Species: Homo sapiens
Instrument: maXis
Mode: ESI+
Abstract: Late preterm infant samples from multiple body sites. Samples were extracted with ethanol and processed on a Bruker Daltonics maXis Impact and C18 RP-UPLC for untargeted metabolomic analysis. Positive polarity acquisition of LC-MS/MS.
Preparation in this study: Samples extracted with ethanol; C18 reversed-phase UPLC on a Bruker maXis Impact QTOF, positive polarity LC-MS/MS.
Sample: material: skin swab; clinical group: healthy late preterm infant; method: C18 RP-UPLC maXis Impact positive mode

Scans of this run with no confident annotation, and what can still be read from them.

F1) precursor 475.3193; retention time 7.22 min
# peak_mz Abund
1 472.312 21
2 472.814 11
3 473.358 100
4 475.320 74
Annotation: Best ion formula, uncertain: C27H43N2O5+. This spectrum alone may not be enough to confirm it. Much of the strong signal is not assigned to this ion.

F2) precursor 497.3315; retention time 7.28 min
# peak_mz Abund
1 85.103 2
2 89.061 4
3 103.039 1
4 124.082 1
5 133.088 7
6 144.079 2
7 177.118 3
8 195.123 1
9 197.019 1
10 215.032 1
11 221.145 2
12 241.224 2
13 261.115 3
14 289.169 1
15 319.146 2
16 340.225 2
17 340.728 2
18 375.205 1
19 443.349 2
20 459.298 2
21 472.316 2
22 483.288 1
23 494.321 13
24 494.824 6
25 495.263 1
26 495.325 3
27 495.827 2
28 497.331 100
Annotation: By mass alone: 89.061 C4H9O2+, 85.103 C6H13+. Commonly read as 89.061 (polyethylene glycol unit), though other structures fit. No formula scored well. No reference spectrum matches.

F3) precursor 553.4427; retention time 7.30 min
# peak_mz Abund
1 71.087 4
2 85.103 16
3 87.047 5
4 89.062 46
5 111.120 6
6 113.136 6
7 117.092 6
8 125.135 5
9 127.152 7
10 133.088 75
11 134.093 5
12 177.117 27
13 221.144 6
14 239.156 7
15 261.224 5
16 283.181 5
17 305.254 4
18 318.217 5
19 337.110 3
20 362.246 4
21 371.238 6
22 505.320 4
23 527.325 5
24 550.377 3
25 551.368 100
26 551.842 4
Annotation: Best ion formula, uncertain: C28H61N2O8+. Another ion of the same compound would help confirm this.

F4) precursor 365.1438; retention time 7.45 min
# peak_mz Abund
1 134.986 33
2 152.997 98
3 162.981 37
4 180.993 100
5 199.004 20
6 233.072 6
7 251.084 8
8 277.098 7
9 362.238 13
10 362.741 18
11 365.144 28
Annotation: Formula candidates: C21H22N2O2P+ (85% of fragment height). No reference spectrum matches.

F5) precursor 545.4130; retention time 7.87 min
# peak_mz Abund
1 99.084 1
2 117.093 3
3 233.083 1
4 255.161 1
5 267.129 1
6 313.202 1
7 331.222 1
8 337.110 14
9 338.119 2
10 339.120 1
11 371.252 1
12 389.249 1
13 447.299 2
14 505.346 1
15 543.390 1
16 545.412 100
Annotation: Best ion formula, uncertain: C32H58NaO5+. Another ion of the same compound would help confirm this.

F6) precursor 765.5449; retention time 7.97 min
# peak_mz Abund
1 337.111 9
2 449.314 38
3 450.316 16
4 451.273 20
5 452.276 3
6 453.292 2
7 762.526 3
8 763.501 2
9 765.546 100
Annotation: Best ion formula, uncertain: C42H79NaO8P+. Another ion of the same compound would help confirm this.

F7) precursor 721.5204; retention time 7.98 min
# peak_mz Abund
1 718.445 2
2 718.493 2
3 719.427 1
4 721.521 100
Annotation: Best ion formula, uncertain: C40H74NaO9+. Another ion of the same compound would help confirm this.

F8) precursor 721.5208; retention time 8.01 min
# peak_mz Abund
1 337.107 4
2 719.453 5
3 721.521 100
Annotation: Best ion formula, uncertain: C40H74NaO9+. Another ion of the same compound would help confirm this.

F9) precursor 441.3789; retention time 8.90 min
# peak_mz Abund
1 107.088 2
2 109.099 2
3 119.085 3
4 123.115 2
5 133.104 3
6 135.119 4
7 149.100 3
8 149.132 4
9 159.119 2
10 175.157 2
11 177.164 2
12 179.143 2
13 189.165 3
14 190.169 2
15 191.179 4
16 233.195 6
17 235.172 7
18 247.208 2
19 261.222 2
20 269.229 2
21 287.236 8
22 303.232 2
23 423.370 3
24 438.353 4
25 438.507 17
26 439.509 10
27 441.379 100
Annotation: Neutral losses: H2O to 423.370. Best ion formula, uncertain: C30H49O2+. A better scan would help confirm this.

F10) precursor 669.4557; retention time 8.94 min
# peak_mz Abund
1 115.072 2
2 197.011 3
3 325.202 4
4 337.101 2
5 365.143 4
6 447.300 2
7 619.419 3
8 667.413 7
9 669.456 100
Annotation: Best ion formula, uncertain: C35H67NaO8P+. Another ion of the same compound would help confirm this.

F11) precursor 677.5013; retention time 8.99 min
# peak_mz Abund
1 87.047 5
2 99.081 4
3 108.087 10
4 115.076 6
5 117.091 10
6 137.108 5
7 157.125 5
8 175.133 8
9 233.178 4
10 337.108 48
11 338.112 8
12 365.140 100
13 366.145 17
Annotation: Best ion formula, uncertain: C37H70N2NaO7+. A better scan would help confirm this.

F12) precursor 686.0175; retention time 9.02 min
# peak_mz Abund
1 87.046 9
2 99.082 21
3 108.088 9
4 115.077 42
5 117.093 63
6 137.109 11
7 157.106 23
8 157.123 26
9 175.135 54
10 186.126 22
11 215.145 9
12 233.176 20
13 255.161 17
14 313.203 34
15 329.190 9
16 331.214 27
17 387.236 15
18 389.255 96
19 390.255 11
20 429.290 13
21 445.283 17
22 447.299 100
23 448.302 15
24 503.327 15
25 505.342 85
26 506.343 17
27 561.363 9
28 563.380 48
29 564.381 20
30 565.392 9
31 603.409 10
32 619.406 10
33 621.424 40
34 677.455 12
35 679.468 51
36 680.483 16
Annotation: By mass alone: 137.109 C8H13N2+, 99.082 C6H11O+. No formula scored well. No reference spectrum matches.

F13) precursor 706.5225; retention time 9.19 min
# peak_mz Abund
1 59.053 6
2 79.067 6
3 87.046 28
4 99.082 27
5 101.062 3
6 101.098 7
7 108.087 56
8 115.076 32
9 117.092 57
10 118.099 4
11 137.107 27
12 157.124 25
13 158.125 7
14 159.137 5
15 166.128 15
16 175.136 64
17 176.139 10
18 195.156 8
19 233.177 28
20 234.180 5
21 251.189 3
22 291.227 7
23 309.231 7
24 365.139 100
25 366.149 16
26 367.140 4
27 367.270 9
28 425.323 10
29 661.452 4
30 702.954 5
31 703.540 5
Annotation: Best ion formula, uncertain: C41H73NO6P+. Another ion of the same compound would help confirm this. (p = 0.65)

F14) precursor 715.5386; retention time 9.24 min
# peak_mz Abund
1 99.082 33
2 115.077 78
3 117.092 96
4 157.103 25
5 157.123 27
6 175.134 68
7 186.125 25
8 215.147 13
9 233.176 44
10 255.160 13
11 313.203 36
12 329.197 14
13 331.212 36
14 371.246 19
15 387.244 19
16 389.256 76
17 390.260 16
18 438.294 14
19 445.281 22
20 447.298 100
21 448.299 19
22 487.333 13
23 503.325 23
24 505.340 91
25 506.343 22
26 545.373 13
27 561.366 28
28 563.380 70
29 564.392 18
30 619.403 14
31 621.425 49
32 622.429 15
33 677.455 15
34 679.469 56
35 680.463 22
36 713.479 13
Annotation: By mass alone: 99.082 C6H11O+. Formula candidates: C40H75O10+ (86% of fragment height). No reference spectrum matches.

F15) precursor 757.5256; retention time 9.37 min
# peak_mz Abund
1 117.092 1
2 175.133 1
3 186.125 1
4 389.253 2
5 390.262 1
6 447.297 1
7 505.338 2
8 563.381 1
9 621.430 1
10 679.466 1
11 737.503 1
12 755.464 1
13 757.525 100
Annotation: Best ion formula, uncertain: C42H75N2NaO6P+. Another ion of the same compound would help confirm this. (p = 0.87)

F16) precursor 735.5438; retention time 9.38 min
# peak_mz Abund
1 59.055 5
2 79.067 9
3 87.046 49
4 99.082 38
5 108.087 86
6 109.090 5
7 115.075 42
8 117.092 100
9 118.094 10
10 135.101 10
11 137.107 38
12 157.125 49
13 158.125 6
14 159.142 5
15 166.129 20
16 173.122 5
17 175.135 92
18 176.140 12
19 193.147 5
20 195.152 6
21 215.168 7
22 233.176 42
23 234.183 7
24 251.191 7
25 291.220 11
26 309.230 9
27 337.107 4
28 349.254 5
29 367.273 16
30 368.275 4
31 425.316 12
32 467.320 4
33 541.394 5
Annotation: Best ion formula, uncertain: C42H76N2O6P+. A better scan would help confirm this. (p = 0.80)
